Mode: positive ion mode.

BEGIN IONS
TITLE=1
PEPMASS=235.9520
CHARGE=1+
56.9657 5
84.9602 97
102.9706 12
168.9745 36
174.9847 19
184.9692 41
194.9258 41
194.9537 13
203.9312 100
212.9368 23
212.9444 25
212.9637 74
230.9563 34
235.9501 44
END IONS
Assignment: Reads as inorganic or metal-containing ion. Estimated probability 0.80. Eluted at 132 s.

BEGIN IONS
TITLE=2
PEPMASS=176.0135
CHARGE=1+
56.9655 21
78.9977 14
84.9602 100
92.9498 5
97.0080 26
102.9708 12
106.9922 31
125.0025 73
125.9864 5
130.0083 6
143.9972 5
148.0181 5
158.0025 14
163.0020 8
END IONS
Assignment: Probably not a sample metabolite as such: calcium adduct ion, CaC6H6N3O+. Estimated probability 0.90. Eluted at 236 s.

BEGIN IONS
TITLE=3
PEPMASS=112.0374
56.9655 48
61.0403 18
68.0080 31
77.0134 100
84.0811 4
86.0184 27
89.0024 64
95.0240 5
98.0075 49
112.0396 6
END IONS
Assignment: Ion formula probably C5H6NO2+. Much of the strong signal is not assigned to this ion. Eluted at 244 s.

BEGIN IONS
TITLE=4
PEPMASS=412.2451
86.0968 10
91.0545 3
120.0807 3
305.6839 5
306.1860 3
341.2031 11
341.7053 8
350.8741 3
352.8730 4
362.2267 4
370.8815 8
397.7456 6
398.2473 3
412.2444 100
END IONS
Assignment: By mass alone: 120.0807 C8H10N+, 91.0545 C7H7+, 86.0968 C5H12N+. Eluted at 391 s.

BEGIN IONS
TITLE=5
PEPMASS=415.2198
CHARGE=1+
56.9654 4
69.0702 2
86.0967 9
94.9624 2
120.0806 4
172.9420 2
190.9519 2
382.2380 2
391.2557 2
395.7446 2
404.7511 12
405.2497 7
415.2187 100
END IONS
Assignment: By mass alone: 120.0806 C8H10N+, 86.0967 C5H12N+, 69.0702 C5H9+. Eluted at 394 s.

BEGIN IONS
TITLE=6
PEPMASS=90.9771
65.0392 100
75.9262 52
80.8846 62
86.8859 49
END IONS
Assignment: Reads as inorganic or metal-containing ion. Estimated probability 0.65. Eluted at 412 s.

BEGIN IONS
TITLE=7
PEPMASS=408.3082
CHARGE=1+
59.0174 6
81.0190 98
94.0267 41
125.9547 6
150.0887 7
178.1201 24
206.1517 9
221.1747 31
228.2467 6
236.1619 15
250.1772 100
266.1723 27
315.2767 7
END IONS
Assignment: Ranked ion formulas (unconfirmed): C22H43NNaO4+ 0.08. Eluted at 494 s.

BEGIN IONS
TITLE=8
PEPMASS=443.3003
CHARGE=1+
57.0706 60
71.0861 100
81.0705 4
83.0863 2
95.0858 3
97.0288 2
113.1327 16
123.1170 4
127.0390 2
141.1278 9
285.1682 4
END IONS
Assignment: Ion formula probably C24H43O7+. Estimated probability 0.78. Eluted at 494 s.
Annotated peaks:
141.1278: C9H17O+
123.1170: C9H15+
113.1327: C8H17+
71.0861: C5H11+
57.0706: C4H9+

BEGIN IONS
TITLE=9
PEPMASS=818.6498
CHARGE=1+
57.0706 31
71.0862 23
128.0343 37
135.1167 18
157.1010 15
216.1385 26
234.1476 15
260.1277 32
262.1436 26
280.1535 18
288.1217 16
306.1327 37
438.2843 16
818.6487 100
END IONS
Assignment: By mass alone: 157.1010 C12H13+, 135.1167 C10H15+, 128.0343 C5H6NO3+, 71.0862 C5H11+, 57.0706 C4H9+. Eluted at 680 s.

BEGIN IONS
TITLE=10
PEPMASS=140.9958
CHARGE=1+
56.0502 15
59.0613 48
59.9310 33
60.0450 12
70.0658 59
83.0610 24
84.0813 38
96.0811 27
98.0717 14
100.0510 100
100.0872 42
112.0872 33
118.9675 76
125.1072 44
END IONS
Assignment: No confident match or formula. Eluted at 710 s.

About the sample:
MS platform: Q Exactive Plus
Study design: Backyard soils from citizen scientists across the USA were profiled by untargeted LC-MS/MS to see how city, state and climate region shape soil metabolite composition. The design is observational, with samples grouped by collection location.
Sample metadata: state: TN; extract: methanol/dichloromethane/ethyl acetate/acetonitrile 1:1:1:1; method: C18 reverse phase, positive mode, Q Exactive Plus; setting: city: Oak Ridge; material: backyard soil
Dataset: Universtiy of Oklahoma USA soils 2019
